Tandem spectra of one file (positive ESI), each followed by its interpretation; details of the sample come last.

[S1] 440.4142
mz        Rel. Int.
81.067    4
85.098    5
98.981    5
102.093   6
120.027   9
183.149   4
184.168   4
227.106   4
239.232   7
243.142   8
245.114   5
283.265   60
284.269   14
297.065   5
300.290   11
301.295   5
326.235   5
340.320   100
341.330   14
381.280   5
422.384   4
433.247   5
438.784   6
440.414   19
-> C27H54NO3+; most likely C27H53NO3 as [M+H]+. No structure assigned. Estimated probability 0.84. tR 5.2 min.
Annotated peaks: m/z 184.168 C11H22NO+; m/z 283.265 C18H35O2+; m/z 300.290 C18H38NO2+; m/z 340.320 C21H42NO2+; m/z 440.414 precursor
Possible structures for C27H53NO3 [M+H]+ (probability): CCCCCCCCCCCCCCCC(=O)OCCN1C(C)(C)CC(O)CC1(C)C (in silico), p=0.22; something else, p=0.78

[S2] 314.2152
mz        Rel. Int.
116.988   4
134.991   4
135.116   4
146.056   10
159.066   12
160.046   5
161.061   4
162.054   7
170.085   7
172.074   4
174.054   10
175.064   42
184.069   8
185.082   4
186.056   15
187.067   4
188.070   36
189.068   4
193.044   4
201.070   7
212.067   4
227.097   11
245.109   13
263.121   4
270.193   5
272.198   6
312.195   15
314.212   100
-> Best ion formula, uncertain: C20H28NO2+. This scan alone may not settle the call. Estimated probability 0.77. tR 5.2 min.
Annotated peaks: m/z 135.116 C10H15+; m/z 161.061 C10H9O2+; m/z 162.054 C9H8NO2+; m/z 172.074 C11H10NO+; m/z 174.054 C10H8NO2+; m/z 186.056 C11H8NO2+; m/z 188.070 C11H10NO2+; m/z 272.198 C18H26NO+ (loss of C2H2O); m/z 314.212 precursor
Possible structures for C20H27NO2 [M+H]+ (probability): 1-hydroxy-2-[(Z)-undec-4-enyl]quinolin-4-one, CCCCCCC=CCCCc1cc(=O)c2ccccc2n1O, p=0.10; something else, p=0.90

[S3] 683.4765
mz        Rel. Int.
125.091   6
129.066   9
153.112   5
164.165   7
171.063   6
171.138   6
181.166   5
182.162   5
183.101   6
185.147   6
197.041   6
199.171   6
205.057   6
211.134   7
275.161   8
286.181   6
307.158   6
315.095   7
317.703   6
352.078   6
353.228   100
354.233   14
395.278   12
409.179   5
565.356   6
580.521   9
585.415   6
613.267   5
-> Best ion formula, uncertain: C44H63N2O4+. This ion alone may not settle the call. Estimated probability 0.67. tR 5.2 min.
Annotated peaks: m/z 129.066 C5H9N2O2+; m/z 171.063 C8H11O4+; m/z 171.138 C10H19O2+; m/z 183.101 C10H15O3+; m/z 199.171 C12H23O2+; m/z 211.134 C12H19O3+; m/z 275.161 C17H23O3+; m/z 286.181 C18H24NO2+; m/z 353.228 C27H29+

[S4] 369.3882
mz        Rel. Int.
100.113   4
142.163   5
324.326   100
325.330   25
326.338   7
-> Best ion formula, uncertain: C23H49N2O+. Estimated probability 0.80. tR 5.3 min.
Annotated peaks: m/z 100.113 C6H14N+; m/z 324.326 C21H42NO+ (loss of C2H7N); m/z 326.338 C21H44NO+ (loss of C2H5N)
Possible structures for C23H48N2O [M+H]+ (probability): Stearamidopropyl dimethylamine, CCCCCCCCCCCCCCCCCC(=O)NCCCN(C)C, p=0.30; N-[3-(dimethylamino)propyl]-16-methylheptadecanamide, CC(C)CCCCCCCCCCCCCCC(=O)NCCCN(C)C, p=0.16; N-[1-(dimethylamino)propan-2-yl]octadecanamide, CCCCCCCCCCCCCCCCCC(=O)NC(C)CN(C)C, p=0.03; something else, p=0.51

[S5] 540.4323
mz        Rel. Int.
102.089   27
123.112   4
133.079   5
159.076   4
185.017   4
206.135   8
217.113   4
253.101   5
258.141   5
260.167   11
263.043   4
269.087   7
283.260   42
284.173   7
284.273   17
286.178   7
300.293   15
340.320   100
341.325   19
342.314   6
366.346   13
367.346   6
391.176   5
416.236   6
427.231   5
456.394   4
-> C31H58NO6+; most likely C31H57NO6 as [M+H]+. No structure assigned. Class: Fatty Acyls. This scan alone may not settle the call. Estimated probability 0.81. tR 5.3 min.
Annotated peaks: m/z 260.167 C16H22NO2+; m/z 286.178 C18H24NO2+; m/z 340.320 C21H42NO2+
Possible structures for C31H57NO6 [M+H]+ (probability): CCCCCCCCCCCCCCCC(=O)OCCN1C(C)(C)CC(OC(=O)CCC(=O)O)CC1(C)C (in silico), p=0.18; something else, p=0.82

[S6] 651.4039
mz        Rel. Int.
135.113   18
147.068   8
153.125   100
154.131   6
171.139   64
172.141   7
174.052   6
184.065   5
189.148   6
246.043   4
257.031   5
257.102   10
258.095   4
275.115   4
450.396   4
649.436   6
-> C32H59O13+; most likely C32H58O13 as [M+H]+. No structure assigned. Much of the strong signal is not assigned to this ion. tR 5.4 min.

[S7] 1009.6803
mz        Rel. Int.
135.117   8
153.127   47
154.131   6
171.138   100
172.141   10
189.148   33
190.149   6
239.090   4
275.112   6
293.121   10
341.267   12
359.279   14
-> Best ion formula, uncertain: C52H97O18+. This ion alone may not settle the call. Estimated probability 0.64. tR 5.4 min.
Annotated peaks: m/z 135.117 C10H15+; m/z 153.127 C10H17O+; m/z 171.138 C10H19O2+; m/z 189.148 C10H21O3+; m/z 239.090 C12H15O5+; m/z 275.112 C12H19O7+; m/z 293.121 C12H21O8+; m/z 341.267 C20H37O4+; m/z 359.279 C20H39O5+

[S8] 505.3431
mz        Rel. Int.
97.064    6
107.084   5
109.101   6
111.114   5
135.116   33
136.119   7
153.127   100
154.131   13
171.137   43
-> Likely Rha-C10-C10, CCCCCCCC(CC(=O)O)OC(=O)CC(CCCCCCC)OC1OC(C)C(O)C(O)C1O or a close isomer (C26H48O9, [M+H]+). Estimated probability 0.80. tR 5.4 min.
Annotated peaks: m/z 97.064 C6H9O+; m/z 107.084 C8H11+; m/z 109.101 C8H13+; m/z 135.116 C10H15+; m/z 153.127 C10H17O+; m/z 171.137 C10H19O2+
Possible structures for C26H48O9 [M+H]+ (probability): Rha-C10-C10, CCCCCCCC(CC(=O)O)OC(=O)CC(CCCCCCC)OC1OC(C)C(O)C(O)C1O, p=0.80; something else, p=0.20

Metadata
Source: Pseudomonas aeruginosa
Mass spectrometer: microTOF LC
Preparation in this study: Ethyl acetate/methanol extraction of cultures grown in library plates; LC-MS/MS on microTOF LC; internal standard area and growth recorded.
Strain: PA14
Extract: ethyl acetate/methanol
Genotype: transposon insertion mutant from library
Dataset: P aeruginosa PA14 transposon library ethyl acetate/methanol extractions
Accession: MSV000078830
